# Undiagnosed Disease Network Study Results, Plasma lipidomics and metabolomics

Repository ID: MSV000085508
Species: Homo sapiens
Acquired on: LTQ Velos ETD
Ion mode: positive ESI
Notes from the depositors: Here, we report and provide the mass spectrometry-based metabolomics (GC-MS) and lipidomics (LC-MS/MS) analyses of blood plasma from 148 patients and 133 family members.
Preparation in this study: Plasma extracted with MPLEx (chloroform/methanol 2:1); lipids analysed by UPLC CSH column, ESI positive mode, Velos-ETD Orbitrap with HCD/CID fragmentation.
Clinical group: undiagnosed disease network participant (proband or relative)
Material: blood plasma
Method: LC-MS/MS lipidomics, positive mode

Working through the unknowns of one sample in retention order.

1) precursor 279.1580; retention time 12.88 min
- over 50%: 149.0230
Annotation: C16H23O4+; most likely C16H22O4 as [M+H]+. No structure assigned.
Structure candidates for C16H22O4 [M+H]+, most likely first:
- Dibutyl phthalate, CCCCOC(=O)c1ccccc1C(=O)OCCCC (27%)
- Diisobutyl phthalate, CC(C)COC(=O)c1ccccc1C(=O)OCC(C)C (6%)
- Octyl hydrogen phthalate, CCCCCCCCOC(=O)c1ccccc1C(=O)O (6%)
- something else (61%)

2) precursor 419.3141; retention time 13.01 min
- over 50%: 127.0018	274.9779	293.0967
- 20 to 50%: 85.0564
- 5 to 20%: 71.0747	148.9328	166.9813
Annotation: C26H43O4+; most likely C26H42O4 as [M+H]+. No structure assigned. Some main peaks are unassigned, so the spectrum may be mixed.

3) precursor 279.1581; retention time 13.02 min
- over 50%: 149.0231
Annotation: C16H23O4+; most likely C16H22O4 as [M+H]+. No structure assigned.
Structure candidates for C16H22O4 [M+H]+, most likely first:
- Dibutyl phthalate, CCCCOC(=O)c1ccccc1C(=O)OCCCC (30%)
- Diisobutyl phthalate, CC(C)COC(=O)c1ccccc1C(=O)OCC(C)C (8%)
- MEHP, CCCCC(CC)COC(=O)c1ccccc1C(=O)O (5%)
- Octyl hydrogen phthalate, CCCCCCCCOC(=O)c1ccccc1C(=O)O (5%)
- something else (52%)

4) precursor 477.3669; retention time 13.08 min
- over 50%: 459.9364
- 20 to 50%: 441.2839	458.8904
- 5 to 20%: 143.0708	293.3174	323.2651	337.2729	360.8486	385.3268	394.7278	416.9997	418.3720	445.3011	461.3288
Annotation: Tentative composition C28H49N2O4+. A better scan would help confirm this. Some main peaks are unassigned, so the spectrum may be mixed.

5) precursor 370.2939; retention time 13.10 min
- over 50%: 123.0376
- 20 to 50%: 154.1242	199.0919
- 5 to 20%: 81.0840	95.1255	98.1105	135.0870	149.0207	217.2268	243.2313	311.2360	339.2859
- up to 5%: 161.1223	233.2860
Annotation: Tentative composition C21H40NO4+. A better scan would help confirm this. Some main peaks are unassigned, so the spectrum may be mixed.

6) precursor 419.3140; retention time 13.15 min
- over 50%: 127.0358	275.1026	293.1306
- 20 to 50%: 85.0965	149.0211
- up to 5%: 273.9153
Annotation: Tentative composition C26H43O4+. Some main peaks are unassigned, so the spectrum may be mixed.

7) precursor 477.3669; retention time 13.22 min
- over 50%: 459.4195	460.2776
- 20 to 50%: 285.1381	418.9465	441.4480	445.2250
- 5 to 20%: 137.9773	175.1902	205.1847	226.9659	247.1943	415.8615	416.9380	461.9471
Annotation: Tentative composition C28H49N2O4+. A better scan would help confirm this. Some main peaks are unassigned, so the spectrum may be mixed.

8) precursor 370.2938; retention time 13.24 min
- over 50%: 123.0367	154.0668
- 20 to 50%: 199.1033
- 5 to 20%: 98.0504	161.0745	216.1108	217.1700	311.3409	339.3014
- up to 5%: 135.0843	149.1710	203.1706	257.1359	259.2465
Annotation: Tentative composition C21H40NO4+. A better scan would help confirm this. Some main peaks are unassigned, so the spectrum may be mixed.

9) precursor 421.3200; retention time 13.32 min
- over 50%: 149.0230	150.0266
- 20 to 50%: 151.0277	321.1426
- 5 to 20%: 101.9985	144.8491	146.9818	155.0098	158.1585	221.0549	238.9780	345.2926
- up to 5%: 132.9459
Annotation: Tentative composition C26H43O4+. What was isolated is the M+2 isotope of that ion.

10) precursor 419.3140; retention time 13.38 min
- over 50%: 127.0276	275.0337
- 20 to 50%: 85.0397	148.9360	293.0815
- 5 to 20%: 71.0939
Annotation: The ion is C26H43O4+. A better scan would help confirm this. Some main peaks are unassigned, so the spectrum may be mixed.

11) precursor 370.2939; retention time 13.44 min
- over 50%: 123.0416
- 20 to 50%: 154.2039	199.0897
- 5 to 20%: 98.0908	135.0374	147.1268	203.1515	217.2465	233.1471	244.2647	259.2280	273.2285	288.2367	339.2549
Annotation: Tentative composition C21H40NO4+. Some main peaks are unassigned, so the spectrum may be mixed.

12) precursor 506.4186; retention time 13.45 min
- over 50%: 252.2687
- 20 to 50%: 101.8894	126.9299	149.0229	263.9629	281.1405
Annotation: Main product ions: 252.2687 C17H34N+, 149.0229 C8H5O3+. Tentative composition C31H56NO4+.

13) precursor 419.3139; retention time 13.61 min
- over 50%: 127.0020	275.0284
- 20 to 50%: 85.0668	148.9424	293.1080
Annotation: The ion is C26H43O4+. A better scan would help confirm this. Some main peaks are unassigned, so the spectrum may be mixed.

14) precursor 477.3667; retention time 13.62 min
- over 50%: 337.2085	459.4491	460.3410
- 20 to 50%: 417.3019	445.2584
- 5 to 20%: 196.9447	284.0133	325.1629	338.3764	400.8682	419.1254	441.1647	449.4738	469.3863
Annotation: Neutral losses: NH3 to 460.3410. Tentative composition C28H49N2O4+. Some main peaks are unassigned, so the spectrum may be mixed.

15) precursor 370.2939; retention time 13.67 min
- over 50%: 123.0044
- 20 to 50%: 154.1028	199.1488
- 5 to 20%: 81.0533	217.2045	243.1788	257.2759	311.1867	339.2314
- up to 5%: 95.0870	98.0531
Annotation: Tentative composition C21H40NO4+. A better scan would help confirm this. Some main peaks are unassigned, so the spectrum may be mixed.

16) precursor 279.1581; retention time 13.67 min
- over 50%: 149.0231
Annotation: C16H23O4+; most likely C16H22O4 as [M+H]+. No structure assigned.
Structure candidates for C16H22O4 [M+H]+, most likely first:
- Dibutyl phthalate, CCCCOC(=O)c1ccccc1C(=O)OCCCC (27%)
- Octyl hydrogen phthalate, CCCCCCCCOC(=O)c1ccccc1C(=O)O (7%)
- Diisobutyl phthalate, CC(C)COC(=O)c1ccccc1C(=O)OCC(C)C (7%)
- something else (59%)

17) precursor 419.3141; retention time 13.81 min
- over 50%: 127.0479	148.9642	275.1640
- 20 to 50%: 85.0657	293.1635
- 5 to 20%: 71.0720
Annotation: The ion is C26H43O4+. A better scan would help confirm this. Some main peaks are unassigned, so the spectrum may be mixed.

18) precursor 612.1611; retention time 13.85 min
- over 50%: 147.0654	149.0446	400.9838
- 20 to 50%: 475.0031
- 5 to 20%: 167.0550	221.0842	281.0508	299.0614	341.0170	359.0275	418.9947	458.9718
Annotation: Likely siloxane background ion.

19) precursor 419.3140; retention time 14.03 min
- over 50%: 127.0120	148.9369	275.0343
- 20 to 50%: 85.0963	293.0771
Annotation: Tentative composition C26H43O4+. Some main peaks are unassigned, so the spectrum may be mixed.

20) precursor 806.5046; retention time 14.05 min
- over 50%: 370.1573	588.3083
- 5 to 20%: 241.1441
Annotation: C48H69N3NaO6+; most likely C48H69N3O6 as [M+Na]+. No structure assigned. A better scan would help confirm this.
Structure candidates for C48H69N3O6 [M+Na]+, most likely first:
- Irganox 3114, CC(C)(C)c1cc(Cn2c(=O)n(Cc3cc(C(C)(C)C)c(O)c(C(C)(C)C)c3)c(=O)n(Cc3cc(C(C)(C)C)c(O)c(C(C)(C)C)c3)c2=O)cc(C(C)(C)C)c1O (30%)
- something else (70%)

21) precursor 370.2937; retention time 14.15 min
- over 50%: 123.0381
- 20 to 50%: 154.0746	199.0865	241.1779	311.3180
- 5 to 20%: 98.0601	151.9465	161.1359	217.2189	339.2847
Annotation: Tentative composition C21H40NO4+. Some main peaks are unassigned, so the spectrum may be mixed.

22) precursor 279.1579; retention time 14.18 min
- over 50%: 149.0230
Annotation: C16H23O4+; most likely C16H22O4 as [M+H]+. No structure assigned.
Structure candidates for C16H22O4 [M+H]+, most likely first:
- Dibutyl phthalate, CCCCOC(=O)c1ccccc1C(=O)OCCCC (29%)
- Diisobutyl phthalate, CC(C)COC(=O)c1ccccc1C(=O)OCC(C)C (7%)
- Octyl hydrogen phthalate, CCCCCCCCOC(=O)c1ccccc1C(=O)O (7%)
- something else (57%)

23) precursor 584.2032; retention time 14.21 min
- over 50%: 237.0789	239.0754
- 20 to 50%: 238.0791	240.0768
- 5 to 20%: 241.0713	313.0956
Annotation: Tentative formulas, best first: C29H34N3O8S+, score 0.12. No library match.

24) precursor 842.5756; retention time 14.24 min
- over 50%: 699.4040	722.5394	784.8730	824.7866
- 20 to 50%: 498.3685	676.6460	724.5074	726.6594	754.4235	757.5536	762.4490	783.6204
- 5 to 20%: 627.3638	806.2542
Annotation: Tentative composition C50H76N5O6+. Another ion of the same compound would help confirm this.

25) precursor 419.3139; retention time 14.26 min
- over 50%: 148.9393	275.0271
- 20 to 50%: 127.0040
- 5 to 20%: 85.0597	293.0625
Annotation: Tentative composition C26H43O4+. A better scan would help confirm this. Some main peaks are unassigned, so the spectrum may be mixed.

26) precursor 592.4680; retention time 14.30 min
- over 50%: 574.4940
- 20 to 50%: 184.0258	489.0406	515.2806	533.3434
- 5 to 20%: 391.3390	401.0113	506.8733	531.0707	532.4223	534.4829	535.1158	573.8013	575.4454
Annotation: The ion is C32H67NO6P+. A better scan would help confirm this.

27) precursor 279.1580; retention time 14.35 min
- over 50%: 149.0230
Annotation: C16H23O4+; most likely C16H22O4 as [M+H]+. No structure assigned. Class: Benzene and substituted derivatives.
Structure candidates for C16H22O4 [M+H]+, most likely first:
- Dibutyl phthalate, CCCCOC(=O)c1ccccc1C(=O)OCCCC (27%)
- Diisobutyl phthalate, CC(C)COC(=O)c1ccccc1C(=O)OCC(C)C (6%)
- Octyl hydrogen phthalate, CCCCCCCCOC(=O)c1ccccc1C(=O)O (5%)
- something else (62%)

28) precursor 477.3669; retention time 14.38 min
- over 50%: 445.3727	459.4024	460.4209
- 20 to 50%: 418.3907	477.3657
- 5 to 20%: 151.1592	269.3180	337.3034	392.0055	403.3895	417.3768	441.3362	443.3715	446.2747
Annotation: Tentative composition C28H49N2O4+. A better scan would help confirm this. Some main peaks are unassigned, so the spectrum may be mixed.

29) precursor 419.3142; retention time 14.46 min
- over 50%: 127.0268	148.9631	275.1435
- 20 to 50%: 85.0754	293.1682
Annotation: The ion is C26H43O4+. A better scan would help confirm this. Some main peaks are unassigned, so the spectrum may be mixed.
